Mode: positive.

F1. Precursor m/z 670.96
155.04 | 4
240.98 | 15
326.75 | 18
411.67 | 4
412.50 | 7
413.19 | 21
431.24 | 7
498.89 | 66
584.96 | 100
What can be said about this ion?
Reads as inorganic or metal-containing ion. RT = 11.0 min

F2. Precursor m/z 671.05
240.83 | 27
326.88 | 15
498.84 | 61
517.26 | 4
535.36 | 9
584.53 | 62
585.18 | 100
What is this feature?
Reads as inorganic or metal-containing ion. RT = 11.1 min

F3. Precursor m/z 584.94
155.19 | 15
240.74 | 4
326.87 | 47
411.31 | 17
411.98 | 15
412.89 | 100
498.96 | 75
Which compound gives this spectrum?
Reads as inorganic or metal-containing ion. RT = 11.9 min

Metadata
Sample origin: Natrarchaeobius chitinivorans
MS platform: LTQ XL
Sample metadata: setting: hypersaline lake isolate; material: archaeal biomass lipid extract
Project: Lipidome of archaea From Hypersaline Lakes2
